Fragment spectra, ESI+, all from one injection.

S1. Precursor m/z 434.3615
{"peakList": [[67.0546, 27, "C5H7+"], [69.0702, 25, "C5H9+"], [79.0544, 21, "C6H7+"], [81.0701, 61, "C6H9+"], [91.0542, 25, "C7H7+"], [93.0700, 37, "C7H9+"], [95.0856, 66, "C7H11+"], [105.0700, 27, "C8H9+"], [107.0856, 31, "C8H11+"], [109.1011, 40, "C8H13+"], [112.9999, 54], [119.0856, 36, "C9H11+"], [121.1010, 36, "C9H13+"], [131.0857, 27, "C10H11+"], [133.1011, 27, "C10H13+"], [135.1168, 35, "C10H15+"], [145.1012, 21, "C11H13+"], [147.1165, 26, "C11H15+"], [149.1329, 21, "C11H17+"], [159.1171, 21, "C12H15+"], [161.1328, 29, "C12H17+"], [169.0261, 50], [175.1479, 25, "C13H19+"], [201.1638, 27, "C15H21+"], [215.1788, 22, "C16H23+"], [243.2110, 24, "C18H27+"], [399.3264, 100, "C27H43O2+ (H2O + NH3 lost)"], [400.3286, 33]]}
Interpretation: Ion C27H48NO3+, likely [M+NH4]+ of C27H44O3; structure open. Likely class: Steroids and steroid derivatives. It comes off at 5.0 min.

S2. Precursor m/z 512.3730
{"peakList": [[81.0700, 23, "C6H9+"], [95.0855, 40, "C7H11+"], [105.0699, 22, "C8H9+"], [107.0854, 27, "C8H11+"], [109.1012, 34, "C8H13+"], [119.0855, 30, "C9H11+"], [121.1011, 29, "C9H13+"], [133.1013, 18, "C10H13+"], [135.1169, 21, "C10H15+"], [145.1009, 29, "C11H13+"], [147.1167, 26, "C11H15+"], [149.1325, 15, "C11H17+"], [159.1168, 31, "C12H15+"], [161.1325, 27, "C12H17+"], [173.1324, 23, "C13H17+"], [175.1480, 48, "C13H19+"], [177.1637, 19, "C13H21+"], [187.1482, 38, "C14H19+"], [193.1587, 26, "C13H21O+"], [201.1635, 26, "C15H21+"], [205.1588, 100, "C14H21O+"], [215.1794, 26, "C16H23+"], [221.1537, 20, "C14H21O2+"], [233.1895, 17, "C16H25O+"], [435.3265, 24, "C30H43O2+ (C2H7NO2 lost)"], [453.3365, 73, "C30H45O3+ (C2H5NO lost)"], [454.3390, 24], [471.3478, 16, "C30H47O4+ (C2H3N lost)"]]}
Interpretation: Best ion formula, uncertain: C32H50NO4+. Another ion of the same compound would help confirm this. It comes off at 4.8 min.

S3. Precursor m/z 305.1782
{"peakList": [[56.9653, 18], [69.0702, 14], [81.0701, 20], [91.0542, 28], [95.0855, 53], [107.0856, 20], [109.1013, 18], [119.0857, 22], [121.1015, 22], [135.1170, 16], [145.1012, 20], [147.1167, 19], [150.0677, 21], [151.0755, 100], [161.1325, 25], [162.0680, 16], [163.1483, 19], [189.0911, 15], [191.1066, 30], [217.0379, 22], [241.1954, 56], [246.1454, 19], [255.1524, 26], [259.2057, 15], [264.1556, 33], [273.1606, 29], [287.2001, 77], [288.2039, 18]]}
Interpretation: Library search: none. No formula scored well. Low-mass fragments fit 163.1483 C12H19+, 161.1325 C12H17+, 147.1167 C11H15+, 145.1012 C11H13+, 135.1170 C10H15+, 121.1015 C9H13+, 119.0857 C9H11+, 109.1013 C8H13+, 107.0856 C8H11+, 95.0855 C7H11+, 91.0542 C7H7+, 81.0701 C6H9+, 69.0702 C5H9+. It comes off at 4.6 min.

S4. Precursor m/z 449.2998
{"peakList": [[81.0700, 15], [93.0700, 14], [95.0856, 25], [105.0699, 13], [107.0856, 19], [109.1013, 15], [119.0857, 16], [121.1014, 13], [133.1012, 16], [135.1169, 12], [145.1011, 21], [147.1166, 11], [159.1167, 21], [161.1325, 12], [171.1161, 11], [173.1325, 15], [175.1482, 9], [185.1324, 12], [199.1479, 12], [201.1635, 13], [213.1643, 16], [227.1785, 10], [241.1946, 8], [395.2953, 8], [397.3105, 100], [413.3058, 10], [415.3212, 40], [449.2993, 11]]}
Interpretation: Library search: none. No formula scored well. Low-mass fragments fit 173.1325 C13H17+, 161.1325 C12H17+, 159.1167 C12H15+, 147.1166 C11H15+, 145.1011 C11H13+, 135.1169 C10H15+, 133.1012 C10H13+, 121.1014 C9H13+, 119.0857 C9H11+, 109.1013 C8H13+, 107.0856 C8H11+, 105.0699 C8H9+, 95.0856 C7H11+, 93.0700 C7H9+, 81.0700 C6H9+. It comes off at 4.4 min.

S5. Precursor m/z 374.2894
{"peakList": [[67.0546, 15, "C5H7+"], [81.0700, 47, "C6H9+"], [93.0697, 18, "C7H9+"], [95.0857, 37, "C7H11+"], [105.0699, 18, "C8H9+"], [107.0856, 30, "C8H11+"], [109.1013, 32, "C8H13+"], [119.0854, 39, "C9H11+"], [121.1011, 28, "C9H13+"], [133.1014, 30, "C10H13+"], [135.1165, 42, "C10H15+"], [145.1008, 18, "C11H13+"], [147.1167, 44, "C11H15+"], [149.1325, 26, "C11H17+"], [159.1167, 41, "C12H15+"], [161.1326, 51, "C12H17+"], [163.1480, 22, "C12H19+"], [173.1322, 16, "C13H17+"], [175.1485, 28, "C13H19+"], [187.1481, 15, "C14H19+"], [191.1067, 33, "C12H15O2+"], [207.1376, 22], [213.1639, 17], [215.1800, 20], [228.0480, 27], [355.2630, 100], [356.2673, 37], [357.2792, 86]]}
Interpretation: Best ion formula, uncertain: C20H40NO5+. It comes off at 4.5 min.

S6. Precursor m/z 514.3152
{"peakList": [[81.0701, 3], [85.0286, 2], [95.0856, 4], [107.0854, 2], [109.1011, 3], [124.0393, 100, "C6H6NO2+"], [125.0429, 6], [133.1011, 2], [159.1173, 3], [161.1328, 2], [329.1728, 3], [355.2635, 9, "C24H35O2+"], [356.2687, 3], [514.3162, 12, "C30H44NO6+ (precursor)"]]}
Interpretation: Tentatively CC(CCC(=O)O)C1CCC2C3C(O)CC4CC(OC(=O)c5ccncc5)CCC4(C)C3CC(O)C12C or a related isomer (C30H43NO6, [M+H]+). Likely class: Steroids and steroid derivatives. It comes off at 4.9 min.
Possible structures for C30H43NO6 [M+H]+ (probability): 0.40 CC(CCC(=O)O)C1CCC2C3C(O)CC4CC(OC(=O)c5ccncc5)CCC4(C)C3CC(O)C12C; 0.06 CC(CCC(=O)O)C1CCC2C3C(O)CC4CC(OC(=O)c5cccnc5)CCC4(C)C3CC(O)C12C (in silico); 0.54 other

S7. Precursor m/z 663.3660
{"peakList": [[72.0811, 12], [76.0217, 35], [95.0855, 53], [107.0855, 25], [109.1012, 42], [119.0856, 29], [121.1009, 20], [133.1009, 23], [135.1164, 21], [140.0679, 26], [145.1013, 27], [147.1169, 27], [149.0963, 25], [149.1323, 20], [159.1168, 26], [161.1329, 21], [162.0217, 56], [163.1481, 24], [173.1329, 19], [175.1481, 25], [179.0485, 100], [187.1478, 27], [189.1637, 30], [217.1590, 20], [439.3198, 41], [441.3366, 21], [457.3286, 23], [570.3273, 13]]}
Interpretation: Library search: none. Formula candidates: C38H51N2O8+ 0.28. Low-mass fragments fit 173.1329 C13H17+, 163.1481 C12H19+, 161.1329 C12H17+, 159.1168 C12H15+, 149.1323 C11H17+, 147.1169 C11H15+, 145.1013 C11H13+, 135.1164 C10H15+, 133.1009 C10H13+, 121.1009 C9H13+, 119.0856 C9H11+, 109.1012 C8H13+, 107.0855 C8H11+, 95.0855 C7H11+, 72.0811 C4H10N+. It comes off at 3.9 min.

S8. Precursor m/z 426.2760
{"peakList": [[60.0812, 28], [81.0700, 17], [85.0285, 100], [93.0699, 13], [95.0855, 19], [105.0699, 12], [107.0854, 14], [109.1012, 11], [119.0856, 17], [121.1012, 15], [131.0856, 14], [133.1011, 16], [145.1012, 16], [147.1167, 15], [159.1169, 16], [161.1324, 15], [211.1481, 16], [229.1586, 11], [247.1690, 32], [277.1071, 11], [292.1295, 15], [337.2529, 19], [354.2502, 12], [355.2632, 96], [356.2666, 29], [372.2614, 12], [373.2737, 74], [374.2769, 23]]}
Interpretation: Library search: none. No formula scored well. Low-mass fragments fit 161.1324 C12H17+, 159.1169 C12H15+, 147.1167 C11H15+, 145.1012 C11H13+, 133.1011 C10H13+, 131.0856 C10H11+, 121.1012 C9H13+, 119.0856 C9H11+, 109.1012 C8H13+, 107.0854 C8H11+, 105.0699 C8H9+, 95.0855 C7H11+, 93.0699 C7H9+, 85.0285 C4H5O2+, 81.0700 C6H9+, 60.0812 C3H10N+. It comes off at 3.9 min.

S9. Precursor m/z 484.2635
{"peakList": [[57.0704, 12, "C4H9+"], [60.0449, 8, "C2H6NO+"], [69.0702, 9, "C5H9+"], [71.0858, 9, "C5H11+"], [81.0700, 17, "C6H9+"], [85.0285, 8, "C4H5O2+"], [88.0394, 69, "C3H6NO2+"], [95.0855, 18, "C7H11+"], [106.0499, 32, "C3H8NO3+"], [107.0490, 20, "C7H7O+"], [109.1012, 13, "C8H13+"], [121.0649, 10, "C8H9O+"], [155.0105, 39, "C3H8O5P+"], [165.0182, 15, "C8H5O4+"], [177.0181, 11, "C9H5O4+"], [183.0291, 9, "C8H7O5+"], [195.0287, 35, "C9H7O5+"], [211.1306, 12], [271.0600, 17], [273.0754, 9], [285.0754, 22], [297.0750, 37, "C10H18O8P+"], [299.2574, 100, "C18H35O3+"], [300.2610, 22], [312.2527, 9, "C18H34NO3+"], [379.1176, 20], [379.2237, 14, "C18H36O6P+"], [391.1176, 39]]}
Interpretation: A weak lead: LPS 15:0, C21H42NO9P, [M+H]+. This scan alone may not settle the call. It comes off at 5.0 min.

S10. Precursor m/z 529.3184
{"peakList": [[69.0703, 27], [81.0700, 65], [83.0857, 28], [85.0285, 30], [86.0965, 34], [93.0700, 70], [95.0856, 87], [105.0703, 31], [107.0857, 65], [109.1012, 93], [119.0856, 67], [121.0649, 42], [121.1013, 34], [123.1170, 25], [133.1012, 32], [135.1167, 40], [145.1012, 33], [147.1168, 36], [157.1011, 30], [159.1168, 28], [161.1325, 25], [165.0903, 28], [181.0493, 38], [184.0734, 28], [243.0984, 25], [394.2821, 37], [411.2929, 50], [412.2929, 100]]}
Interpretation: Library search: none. No formula scored well. Low-mass fragments fit 161.1325 C12H17+, 159.1168 C12H15+, 157.1011 C12H13+, 147.1168 C11H15+, 145.1012 C11H13+, 135.1167 C10H15+, 133.1012 C10H13+, 123.1170 C9H15+, 121.1013 C9H13+, 119.0856 C9H11+, 109.1012 C8H13+, 107.0857 C8H11+, 105.0703 C8H9+, 95.0856 C7H11+, 93.0700 C7H9+, 86.0965 C5H12N+, 85.0285 C4H5O2+, 83.0857 C6H11+, 81.0700 C6H9+, 69.0703 C5H9+. It comes off at 4.1 min.

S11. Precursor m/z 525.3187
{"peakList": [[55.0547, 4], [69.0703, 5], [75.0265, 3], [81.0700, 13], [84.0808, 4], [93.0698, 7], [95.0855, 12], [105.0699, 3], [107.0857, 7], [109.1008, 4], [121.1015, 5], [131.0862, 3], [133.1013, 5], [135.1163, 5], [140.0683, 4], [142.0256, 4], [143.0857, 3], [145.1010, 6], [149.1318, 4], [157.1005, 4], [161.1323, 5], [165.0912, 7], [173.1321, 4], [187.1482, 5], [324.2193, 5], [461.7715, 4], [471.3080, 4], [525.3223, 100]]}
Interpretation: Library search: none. No formula scored well. Low-mass fragments fit 173.1321 C13H17+, 161.1323 C12H17+, 157.1005 C12H13+, 149.1318 C11H17+, 145.1010 C11H13+, 143.0857 C11H11+, 135.1163 C10H15+, 133.1013 C10H13+, 131.0862 C10H11+, 121.1015 C9H13+, 109.1008 C8H13+, 107.0857 C8H11+, 105.0699 C8H9+, 95.0855 C7H11+, 93.0698 C7H9+, 84.0808 C5H10N+, 81.0700 C6H9+, 69.0703 C5H9+, 55.0547 C4H7+. It comes off at 4.6 min.

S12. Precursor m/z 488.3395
{"peakList": [[81.0701, 13, "C6H9+"], [85.0649, 6, "C5H9O+"], [93.0699, 9, "C7H9+"], [95.0855, 17, "C7H11+"], [100.0757, 100], [105.0697, 8, "C8H9+"], [107.0855, 14, "C8H11+"], [109.1011, 13, "C8H13+"], [118.0862, 14], [119.0854, 12, "C9H11+"], [121.1011, 12, "C9H13+"], [133.1013, 11, "C10H13+"], [135.1168, 9, "C10H15+"], [145.1010, 13, "C11H13+"], [147.1170, 10, "C11H15+"], [149.1326, 6, "C11H17+"], [157.1009, 6, "C12H13+"], [159.1169, 13, "C12H15+"], [161.1327, 11, "C12H17+"], [173.1325, 10, "C13H17+"], [175.1482, 10, "C13H19+"], [185.1323, 8, "C14H17+"], [187.1483, 12, "C14H19+"], [189.1640, 7, "C14H21+"], [199.1474, 7, "C15H19+"], [201.1638, 8, "C15H21+"], [465.2519, 6], [488.3451, 7]]}
Interpretation: Best ion formula, uncertain: C29H46NO5+. Another ion of the same compound would help confirm this. It comes off at 4.0 min.

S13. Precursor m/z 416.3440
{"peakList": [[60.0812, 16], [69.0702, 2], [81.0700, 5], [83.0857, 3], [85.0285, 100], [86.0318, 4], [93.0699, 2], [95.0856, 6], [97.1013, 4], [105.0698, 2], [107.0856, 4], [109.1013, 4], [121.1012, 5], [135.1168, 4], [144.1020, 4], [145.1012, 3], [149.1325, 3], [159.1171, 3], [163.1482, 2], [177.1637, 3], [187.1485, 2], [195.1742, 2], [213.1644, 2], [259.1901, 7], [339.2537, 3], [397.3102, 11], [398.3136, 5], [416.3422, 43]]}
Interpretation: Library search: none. No formula scored well. Low-mass fragments fit 95.0856 C7H11+, 85.0285 C4H5O2+, 81.0700 C6H9+, 60.0812 C3H10N+. It comes off at 4.4 min.

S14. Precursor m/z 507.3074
{"peakList": [[67.0545, 6, "C5H7+"], [79.0544, 4, "C6H7+"], [81.0701, 14, "C6H9+"], [93.0698, 9, "C7H9+"], [95.0854, 14, "C7H11+"], [105.0697, 5, "C8H9+"], [107.0854, 9, "C8H11+"], [109.1011, 17, "C8H13+"], [119.0855, 5, "C9H11+"], [121.1014, 9, "C9H13+"], [123.1168, 95, "C9H15+"], [133.1011, 6, "C10H13+"], [135.1164, 5, "C10H15+"], [145.1011, 5, "C11H13+"], [147.1165, 5, "C11H15+"], [151.0752, 4, "C9H11O2+"], [151.1120, 8, "C10H15O+"], [157.1012, 4, "C12H13+"], [161.1323, 5, "C12H17+"], [162.0223, 5], [165.0910, 28, "C10H13O2+"], [169.1224, 44, "C10H17O2+"], [191.1071, 13, "C12H15O2+"], [205.1213, 8, "C13H17O2+"], [271.1689, 12, "C18H23O2+"], [437.3030, 4], [455.3151, 6], [507.3076, 100, "C30H44NaO5+ (precursor)"]]}
Interpretation: Best ion formula, uncertain: C30H44NaO5+. Another ion of the same compound would help confirm this. It comes off at 4.9 min.

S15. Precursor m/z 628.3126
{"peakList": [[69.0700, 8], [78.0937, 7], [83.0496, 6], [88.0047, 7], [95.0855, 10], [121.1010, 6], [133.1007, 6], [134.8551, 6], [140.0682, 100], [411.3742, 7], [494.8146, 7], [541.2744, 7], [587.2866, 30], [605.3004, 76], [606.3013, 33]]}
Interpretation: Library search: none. No formula scored well. Low-mass fragments fit 133.1007 C10H13+, 121.1010 C9H13+, 95.0855 C7H11+, 83.0496 C5H7O+, 69.0700 C5H9+. It comes off at 4.6 min.

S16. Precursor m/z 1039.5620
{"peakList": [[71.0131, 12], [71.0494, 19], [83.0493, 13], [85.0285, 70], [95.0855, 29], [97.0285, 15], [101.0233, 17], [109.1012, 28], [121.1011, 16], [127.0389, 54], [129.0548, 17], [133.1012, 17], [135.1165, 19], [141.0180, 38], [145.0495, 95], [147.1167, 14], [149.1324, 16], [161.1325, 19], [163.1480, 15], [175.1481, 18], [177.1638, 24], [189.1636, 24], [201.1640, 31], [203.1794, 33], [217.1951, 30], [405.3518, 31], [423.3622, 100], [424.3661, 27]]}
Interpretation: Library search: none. No formula scored well. Low-mass fragments fit 163.1480 C12H19+, 161.1325 C12H17+, 149.1324 C11H17+, 147.1167 C11H15+, 135.1165 C10H15+, 133.1012 C10H13+, 121.1011 C9H13+, 109.1012 C8H13+, 101.0233 C4H5O3+, 95.0855 C7H11+, 85.0285 C4H5O2+, 71.0494 C4H7O+, 71.0131 C3H3O2+. It comes off at 4.7 min.

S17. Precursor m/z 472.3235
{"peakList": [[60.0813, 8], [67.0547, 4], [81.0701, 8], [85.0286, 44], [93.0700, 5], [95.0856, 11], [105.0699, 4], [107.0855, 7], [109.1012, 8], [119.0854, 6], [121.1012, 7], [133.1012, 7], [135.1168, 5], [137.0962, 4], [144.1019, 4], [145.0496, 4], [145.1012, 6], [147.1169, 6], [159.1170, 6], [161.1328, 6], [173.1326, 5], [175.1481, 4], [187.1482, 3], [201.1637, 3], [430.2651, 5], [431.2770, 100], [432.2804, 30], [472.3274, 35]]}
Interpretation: Composition C25H46NO7+; not identified further. Much of the strong signal is not assigned to this ion. It comes off at 4.0 min.

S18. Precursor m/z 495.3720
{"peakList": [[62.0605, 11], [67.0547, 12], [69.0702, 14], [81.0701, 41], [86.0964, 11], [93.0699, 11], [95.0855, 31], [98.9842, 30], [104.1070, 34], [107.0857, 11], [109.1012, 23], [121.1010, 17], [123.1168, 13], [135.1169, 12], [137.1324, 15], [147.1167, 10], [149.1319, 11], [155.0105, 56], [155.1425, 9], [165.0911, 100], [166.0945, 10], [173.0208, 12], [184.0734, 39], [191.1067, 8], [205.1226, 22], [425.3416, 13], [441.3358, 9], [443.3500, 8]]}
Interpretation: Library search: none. No formula scored well. Low-mass fragments fit 149.1319 C11H17+, 147.1167 C11H15+, 137.1324 C10H17+, 135.1169 C10H15+, 123.1168 C9H15+, 121.1010 C9H13+, 109.1012 C8H13+, 107.0857 C8H11+, 104.1070 C5H14NO+, 95.0855 C7H11+, 93.0699 C7H9+, 86.0964 C5H12N+, 81.0701 C6H9+, 69.0702 C5H9+, 67.0547 C5H7+, 62.0605 C2H8NO+. It comes off at 5.0 min.

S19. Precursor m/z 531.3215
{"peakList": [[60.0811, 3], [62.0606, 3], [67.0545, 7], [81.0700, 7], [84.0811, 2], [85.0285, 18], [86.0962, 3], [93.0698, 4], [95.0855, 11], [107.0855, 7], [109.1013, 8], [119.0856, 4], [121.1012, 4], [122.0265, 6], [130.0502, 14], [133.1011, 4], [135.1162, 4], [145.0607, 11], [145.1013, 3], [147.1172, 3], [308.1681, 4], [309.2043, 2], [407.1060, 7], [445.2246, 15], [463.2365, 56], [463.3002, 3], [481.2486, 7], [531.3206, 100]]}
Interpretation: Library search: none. No formula scored well. Low-mass fragments fit 145.1013 C11H13+, 145.0607 C5H9N2O3+, 135.1162 C10H15+, 133.1011 C10H13+, 130.0502 C5H8NO3+, 121.1012 C9H13+, 119.0856 C9H11+, 109.1013 C8H13+, 107.0855 C8H11+, 95.0855 C7H11+, 93.0698 C7H9+, 85.0285 C4H5O2+, 81.0700 C6H9+, 67.0545 C5H7+, 62.0606 C2H8NO+, 60.0811 C3H10N+. It comes off at 4.2 min.

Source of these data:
Sample origin: Mus musculus
MS platform: Q Exactive
Study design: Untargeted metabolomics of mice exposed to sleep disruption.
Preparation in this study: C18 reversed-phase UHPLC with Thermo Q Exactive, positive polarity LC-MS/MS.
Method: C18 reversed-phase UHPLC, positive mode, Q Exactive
Strain: C57BL/6N
Treatment: sleep disruption (group not specified)
Study: ONR MouseStudy
Keywords: Sleep disruption
